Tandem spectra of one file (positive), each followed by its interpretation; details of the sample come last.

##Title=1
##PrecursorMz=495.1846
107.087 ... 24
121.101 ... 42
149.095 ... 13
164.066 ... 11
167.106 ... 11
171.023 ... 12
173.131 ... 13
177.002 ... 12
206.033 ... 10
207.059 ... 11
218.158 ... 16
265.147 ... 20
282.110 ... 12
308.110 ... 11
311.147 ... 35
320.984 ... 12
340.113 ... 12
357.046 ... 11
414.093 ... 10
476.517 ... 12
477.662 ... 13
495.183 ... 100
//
Tentative composition C24H31O11+. This scan alone may not settle the call. Eluted at 2.1 min.
Fragment ions: m/z 495.183 C24H31O11+ (precursor); m/z 357.046 C14H13O11+; m/z 311.147 C16H23O6+; m/z 177.002 C5H5O7+; m/z 173.131 C13H17+; m/z 167.106 C10H15O2+; m/z 149.095 C10H13O+; m/z 121.101 C9H13+; m/z 107.087 C8H11+

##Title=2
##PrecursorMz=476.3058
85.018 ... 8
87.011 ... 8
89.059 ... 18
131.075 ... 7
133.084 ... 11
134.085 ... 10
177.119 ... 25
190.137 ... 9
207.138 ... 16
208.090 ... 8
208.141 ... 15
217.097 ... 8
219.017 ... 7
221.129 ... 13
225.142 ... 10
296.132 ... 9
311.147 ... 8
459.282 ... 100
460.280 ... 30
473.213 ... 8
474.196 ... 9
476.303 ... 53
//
Likely decaethylene glycol, OCCOCCOCCOCCOCCOCCOCCOCCOCCOCCO (C20H42O11, [M+NH4]+). This scan alone may not settle the call. Eluted at 2.1 min.
Chance of each structure for C20H42O11 [M+NH4]+: decaethylene glycol, OCCOCCOCCOCCOCCOCCOCCOCCOCCOCCO, p=0.78; something else, p=0.22
Fragment ions: m/z 476.303 C20H46NO11+ (precursor); m/z 459.282 C20H43O11+; m/z 207.138 C13H19O2+; m/z 133.084 C6H13O3+ (*CCOCCOCCO); m/z 89.059 C4H9O2+ (*CCOCCO)

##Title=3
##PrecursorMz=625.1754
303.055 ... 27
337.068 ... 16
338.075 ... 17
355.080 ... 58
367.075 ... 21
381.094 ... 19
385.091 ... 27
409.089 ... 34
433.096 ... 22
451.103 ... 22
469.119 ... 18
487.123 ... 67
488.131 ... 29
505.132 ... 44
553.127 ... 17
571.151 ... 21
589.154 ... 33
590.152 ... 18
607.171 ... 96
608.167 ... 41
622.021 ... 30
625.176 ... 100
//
The ion is C28H33O16+. Eluted at 1.9 min.
Fragment ions: m/z 625.176 C28H33O16+ (precursor); m/z 589.154 C28H29O14+; m/z 505.132 C24H25O12+; m/z 487.123 C24H23O11+; m/z 469.119 C17H25O15+; m/z 451.103 C17H23O14+; m/z 433.096 C17H21O13+; m/z 385.091 C20H17O8+; m/z 381.094 C21H17O7+; m/z 355.080 C19H15O7+; m/z 337.068 C19H13O6+; m/z 303.055 C8H15O12+

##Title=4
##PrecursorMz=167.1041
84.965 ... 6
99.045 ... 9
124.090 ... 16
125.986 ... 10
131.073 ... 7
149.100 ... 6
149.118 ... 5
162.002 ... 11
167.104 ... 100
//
Tentative composition C6H11N6+. This scan alone may not settle the call. Eluted at 1.9 min.

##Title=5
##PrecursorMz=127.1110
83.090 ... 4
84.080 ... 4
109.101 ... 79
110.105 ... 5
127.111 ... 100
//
The ion is C8H15O+. This scan alone may not settle the call. Eluted at 1.9 min.
Fragment ions: m/z 127.111 C8H15O+ (precursor); m/z 109.101 C8H13+

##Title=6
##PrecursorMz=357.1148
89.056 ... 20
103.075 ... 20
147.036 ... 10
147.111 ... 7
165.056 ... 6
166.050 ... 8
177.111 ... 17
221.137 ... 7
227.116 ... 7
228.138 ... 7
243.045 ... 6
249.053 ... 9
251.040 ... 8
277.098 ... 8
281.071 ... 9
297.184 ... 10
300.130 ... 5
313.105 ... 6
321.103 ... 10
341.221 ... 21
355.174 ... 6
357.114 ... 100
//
The ion is C14H22NaO9+. Another ion of the same compound would help confirm this. Eluted at 2.0 min.

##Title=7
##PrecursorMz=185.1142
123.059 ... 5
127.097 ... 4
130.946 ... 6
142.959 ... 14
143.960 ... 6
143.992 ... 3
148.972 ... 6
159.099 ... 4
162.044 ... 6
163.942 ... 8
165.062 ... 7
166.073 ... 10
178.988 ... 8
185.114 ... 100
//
Tentative composition C6H13N6O+. Another ion of the same compound would help confirm this. Eluted at 2.1 min.

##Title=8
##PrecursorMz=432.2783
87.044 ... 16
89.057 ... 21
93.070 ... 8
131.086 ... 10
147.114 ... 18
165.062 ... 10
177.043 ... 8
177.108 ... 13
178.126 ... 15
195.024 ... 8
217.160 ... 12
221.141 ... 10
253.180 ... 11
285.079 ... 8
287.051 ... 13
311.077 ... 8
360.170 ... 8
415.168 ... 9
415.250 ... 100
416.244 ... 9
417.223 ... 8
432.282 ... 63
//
Likely Nonaethylene glycol, OCCOCCOCCOCCOCCOCCOCCOCCOCCO (C18H38O10, [M+NH4]+). This scan alone may not settle the call. Eluted at 2.0 min.
Chance of each structure for C18H38O10 [M+NH4]+: Nonaethylene glycol, OCCOCCOCCOCCOCCOCCOCCOCCOCCO, p=0.81; something else, p=0.19
Fragment ions: m/z 432.282 C18H42NO10+ (precursor); m/z 416.244 C17H38NO10+; m/z 415.250 C18H39O10+; m/z 253.180 C15H25O3+; m/z 131.086 C10H11+; m/z 93.070 C7H9+; m/z 87.044 C4H7O2+

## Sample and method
Organism: Citrus sinensis
Acquired on: maXis 4G
Extract: ethanol (100%)
Material: leaf
Data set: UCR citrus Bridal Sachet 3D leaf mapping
